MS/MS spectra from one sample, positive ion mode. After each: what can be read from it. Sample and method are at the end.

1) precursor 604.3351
strong (>30%): 70.065 [C4H8N+] 120.080 [C8H10N+] 219.149 [C13H19N2O+] 229.155 [C11H21N2O3+]
medium (5-30%): 72.081 [C4H10N+] 86.097 [C5H12N+] 132.102 [C6H14NO2+] 181.097 [C9H13N2O2+] 209.091 247.143 [C14H19N2O2+] 520.732
weak (<5%): 56.050 362.446 517.465
Annotation?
C30H46N5O8+; most likely C30H45N5O8 as [M+H]+. No structure assigned. Likely class: Polypeptides. Eluted at 194 s.

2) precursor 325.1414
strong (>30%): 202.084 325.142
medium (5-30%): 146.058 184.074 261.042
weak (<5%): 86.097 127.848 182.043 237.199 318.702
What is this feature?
Ion formula probably C18H22NaO4+. This ion alone may not settle the call. Some main peaks are unassigned, so the spectrum may be mixed. Eluted at 194 s.

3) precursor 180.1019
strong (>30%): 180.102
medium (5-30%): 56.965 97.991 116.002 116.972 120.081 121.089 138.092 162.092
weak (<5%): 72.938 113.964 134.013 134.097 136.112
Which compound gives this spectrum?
Ion formula C10H14NO2+; adduct and structure open. Eluted at 195 s.

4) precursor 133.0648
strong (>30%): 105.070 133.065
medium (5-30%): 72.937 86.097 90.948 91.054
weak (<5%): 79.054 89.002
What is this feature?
Mass differences fit CO to 105.070, C2H2O to 91.054. Fragments with one fitting formula: 105.070 C8H9+, 91.054 C7H7+, 86.097 C5H12N+. Possible markers: 86.097 (leucine or isoleucine immonium). Eluted at 196 s.

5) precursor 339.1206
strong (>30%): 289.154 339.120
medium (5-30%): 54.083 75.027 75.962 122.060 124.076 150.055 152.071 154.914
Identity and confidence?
Ion formula C18H20NaO5+; adduct and structure open. This ion alone may not settle the call. Eluted at 197 s.

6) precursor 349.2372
strong (>30%): 147.117 [C11H15+] 349.238 [precursor]
medium (5-30%): 81.070 [C6H9+] 93.070 [C7H9+] 95.086 [C7H11+] 105.070 [C8H9+] 107.086 [C8H11+] 121.101 [C9H13+] 133.101 [C10H13+] 171.117 [C13H15+] 289.180 [C18H25O3+] 295.204 313.217 [C21H29O2+] 331.228 [C21H31O3+]
What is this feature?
[M+H]+ of C21H32O4; a weak lead is Alfadolone, CC12CC(=O)C3C(CCC4CC(O)CCC43C)C1CCC2C(=O)CO or something close to it. Eluted at 198 s.
Structure candidates for C21H32O4 [M+H]+, most likely first: Alfadolone, CC12CC(=O)C3C(CCC4CC(O)CCC43C)C1CCC2C(=O)CO, p=0.45 | CC(=O)C1(O)CCC2C3CCC4CC(O)CCC4(C)C3C(=O)CC21C, p=0.20 | CC(=O)C1CCC2C3CCC4CC(O)C(O)CC4(C)C3C(=O)CC12C, p=0.07 | something else, p=0.28

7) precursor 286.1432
strong (>30%): 121.065 [C8H9O+ from *CCc1ccc(O)cc1] 138.091 [C8H12NO+ from *NCCc1ccc(O)cc1]
medium (5-30%): 107.049 [C7H7O+ hydroxybenzyl] 286.143 [precursor]
Which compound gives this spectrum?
[M+H]+ of C17H19NO3, probably 3-(4-hydroxyphenyl)-N-[2-(4-hydroxyphenyl)ethyl]propanamide, O=C(CCc1ccc(O)cc1)NCCc1ccc(O)cc1. Likely class: Phenols. Eluted at 199 s.
Structure candidates for C17H19NO3 [M+H]+, most likely first: 3-(4-hydroxyphenyl)-N-[2-(4-hydroxyphenyl)ethyl]propanamide, O=C(CCc1ccc(O)cc1)NCCc1ccc(O)cc1, p=0.72 | something else, p=0.28

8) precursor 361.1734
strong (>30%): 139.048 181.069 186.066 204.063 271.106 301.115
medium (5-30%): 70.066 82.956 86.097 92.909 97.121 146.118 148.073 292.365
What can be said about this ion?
Fragments with one fitting formula: 146.118 C7H16NO2+, 86.097 C5H12N+, 70.066 C4H8N+. Possible markers: 86.097 (leucine or isoleucine immonium). Eluted at 199 s.

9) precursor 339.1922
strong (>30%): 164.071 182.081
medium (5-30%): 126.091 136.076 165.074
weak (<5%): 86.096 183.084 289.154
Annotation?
Ion formula probably C20H28NaO3+. This ion alone may not settle the call. Some main peaks are unassigned, so the spectrum may be mixed. Eluted at 200 s.

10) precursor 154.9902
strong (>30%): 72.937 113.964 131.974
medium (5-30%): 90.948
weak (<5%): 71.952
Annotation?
Likely inorganic or metal-containing ion. Eluted at 202 s.

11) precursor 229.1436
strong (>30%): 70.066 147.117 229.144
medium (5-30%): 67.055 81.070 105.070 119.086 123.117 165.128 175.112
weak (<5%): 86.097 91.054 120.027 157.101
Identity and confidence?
Mass differences fit CH2O2 + H2O to 165.128. Fragments with one fitting formula: 165.128 C11H17O+, 123.117 C9H15+, 81.070 C6H9+, 70.066 C4H8N+, 67.055 C5H7+. Possible markers: 70.066 (proline immonium). Eluted at 202 s.

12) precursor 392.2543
strong (>30%): 86.097 [C5H12N+] 120.081 [C8H10N+]
medium (5-30%): 56.002 130.027 145.948 199.181 [C11H23N2O+] 233.165 [C14H21N2O+] 297.159 [C18H21N2O2+] 351.122
What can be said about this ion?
[M+H]+ of C21H33N3O4; a weak lead is Leu-Leu-Phe, CC(C)CC(N)C(=O)NC(CC(C)C)C(=O)NC(Cc1ccccc1)C(=O)O or something close to it. Eluted at 202 s.
Structure candidates for C21H33N3O4 [M+H]+, most likely first: Leu-Leu-Phe, CC(C)CC(N)C(=O)NC(CC(C)C)C(=O)NC(Cc1ccccc1)C(=O)O, p=0.21 | Ile-Leu-Phe, CCC(C)C(N)C(=O)NC(CC(C)C)C(=O)NC(Cc1ccccc1)C(=O)O, p=0.05 | Leu-Ile-Phe, CCC(C)C(NC(=O)C(N)CC(C)C)C(=O)NC(Cc1ccccc1)C(=O)O, p=0.05 | Ile-Ile-Phe, CCC(C)C(N)C(=O)NC(C(=O)NC(Cc1ccccc1)C(=O)O)C(C)CC, p=0.04 | something else, p=0.65

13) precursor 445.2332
strong (>30%): 72.081 [C4H10N+] 137.060 [C8H9O2+] 250.144 [C14H20NO3+] 267.170 [C14H23N2O3+]
medium (5-30%): 179.071 [C10H11O3+] 251.147 268.173 445.234 [precursor]
weak (<5%): 86.097 249.160 [C14H21N2O2+]
Annotation?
Tentatively JBIR-94, COc1cc(CCC(=O)NCCCCNC(=O)CCc2ccc(O)c(OC)c2)ccc1O (C24H32N2O6, [M+H]+). Likely class: Phenols. Eluted at 203 s.
Structure candidates for C24H32N2O6 [M+H]+, most likely first: JBIR-94, COc1cc(CCC(=O)NCCCCNC(=O)CCc2ccc(O)c(OC)c2)ccc1O, p=0.70 | something else, p=0.30

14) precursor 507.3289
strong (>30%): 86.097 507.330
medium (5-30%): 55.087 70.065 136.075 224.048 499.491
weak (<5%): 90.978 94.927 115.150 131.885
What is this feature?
Fragments with one fitting formula: 136.075 C8H10NO+, 86.097 C5H12N+, 70.065 C4H8N+. Possible markers: 136.075 (tyrosine immonium), 86.097 (leucine or isoleucine immonium), 70.065 (proline immonium). Eluted at 204 s.

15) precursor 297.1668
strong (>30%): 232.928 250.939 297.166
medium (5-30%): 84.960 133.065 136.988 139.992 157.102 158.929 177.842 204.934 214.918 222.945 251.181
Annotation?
Likely inorganic or metal-containing ion. Eluted at 204 s.

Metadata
Organism or sample type: Rattus norvegicus
MS platform: Q Exactive
Preparation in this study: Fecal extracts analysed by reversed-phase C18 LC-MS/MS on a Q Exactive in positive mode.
Treatment: prebiotic diet
Material: feces
Setting: chronic disruption of rhythms
Project: ONR Primary - Rat - fecal
